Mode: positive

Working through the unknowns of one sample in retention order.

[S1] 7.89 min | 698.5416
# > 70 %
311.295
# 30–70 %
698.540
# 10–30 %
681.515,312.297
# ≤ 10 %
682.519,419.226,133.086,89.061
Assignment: [M+NH4]+ of C36H72O11; probably CCCCCCCCCCCCCCCCCC(=O)OCCOCCOCCOCCOCCOCCOCCOCCOCCO or a near isomer. Likely class: Fatty Acyls.
Peak formulas, by exact mass: 698.540 C36H76NO11+ (precursor); 681.515 C36H73O11+ loss of NH3; 311.295 C20H39O2+; 133.086 C6H13O3+; 89.061 C4H9O2+
Structure candidates for C36H72O11 [M+NH4]+, most likely first: CCCCCCCCCCCCCCCCCC(=O)OCCOCCOCCOCCOCCOCCOCCOCCOCCO 0.70; other 0.30

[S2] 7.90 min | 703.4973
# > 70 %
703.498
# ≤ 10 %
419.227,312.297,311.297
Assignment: Tentative composition C36H72NaO11+. This scan alone may not settle the call.

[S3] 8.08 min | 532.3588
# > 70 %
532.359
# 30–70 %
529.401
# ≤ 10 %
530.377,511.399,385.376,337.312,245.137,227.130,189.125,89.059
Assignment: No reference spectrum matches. No confident formula. Low-mass fragments fit 89.059 C4H9O2+. Commonly read as 89.059 (polyethylene glycol unit), though other structures fit.

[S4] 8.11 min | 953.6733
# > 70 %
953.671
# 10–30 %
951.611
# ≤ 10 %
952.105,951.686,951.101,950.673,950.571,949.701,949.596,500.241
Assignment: Tentative composition C48H98NaO16+. Another ion of the same compound would help confirm this.

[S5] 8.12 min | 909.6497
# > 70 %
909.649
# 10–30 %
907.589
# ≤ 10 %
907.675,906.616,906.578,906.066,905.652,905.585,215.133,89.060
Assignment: Tentative composition C46H94NaO15+. Another ion of the same compound would help confirm this.

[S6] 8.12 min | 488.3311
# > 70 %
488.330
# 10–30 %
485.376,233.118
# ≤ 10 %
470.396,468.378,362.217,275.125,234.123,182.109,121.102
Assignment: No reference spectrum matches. No confident formula.

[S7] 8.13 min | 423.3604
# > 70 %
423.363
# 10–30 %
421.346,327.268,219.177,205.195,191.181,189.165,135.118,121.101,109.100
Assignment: The ion is C30H47O+. This scan alone may not settle the call.

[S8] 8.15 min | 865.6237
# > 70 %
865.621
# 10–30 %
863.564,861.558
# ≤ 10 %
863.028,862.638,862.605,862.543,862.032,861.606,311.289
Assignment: Tentative composition C44H90NaO14+. Another ion of the same compound would help confirm this.

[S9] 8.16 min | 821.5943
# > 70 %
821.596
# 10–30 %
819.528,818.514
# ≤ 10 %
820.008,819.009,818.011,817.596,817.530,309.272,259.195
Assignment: Tentative composition C42H86NaO13+. Another ion of the same compound would help confirm this.

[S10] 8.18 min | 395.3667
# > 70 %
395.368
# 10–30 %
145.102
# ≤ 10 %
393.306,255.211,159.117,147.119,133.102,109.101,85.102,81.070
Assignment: Tentative composition C29H47+. This scan alone may not settle the call.

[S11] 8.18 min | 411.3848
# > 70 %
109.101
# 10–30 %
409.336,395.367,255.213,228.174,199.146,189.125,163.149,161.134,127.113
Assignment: The ion is C26H51O3+. This scan alone may not settle the call.

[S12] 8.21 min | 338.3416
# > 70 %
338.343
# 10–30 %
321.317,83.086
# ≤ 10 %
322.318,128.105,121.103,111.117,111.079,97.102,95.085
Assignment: The ion is C22H44NO+.

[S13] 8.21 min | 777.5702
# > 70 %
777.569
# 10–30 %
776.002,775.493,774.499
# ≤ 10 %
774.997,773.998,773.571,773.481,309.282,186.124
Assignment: Tentative composition C40H82NaO12+. Another ion of the same compound would help confirm this.

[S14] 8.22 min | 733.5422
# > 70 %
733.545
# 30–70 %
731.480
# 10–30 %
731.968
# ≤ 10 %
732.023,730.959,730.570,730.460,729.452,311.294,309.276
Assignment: Tentative composition C38H78NaO11+. Another ion of the same compound would help confirm this.

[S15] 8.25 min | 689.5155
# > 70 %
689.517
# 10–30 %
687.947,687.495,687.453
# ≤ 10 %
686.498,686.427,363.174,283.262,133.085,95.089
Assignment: The ion is C36H74NaO10+. Another ion of the same compound would help confirm this.
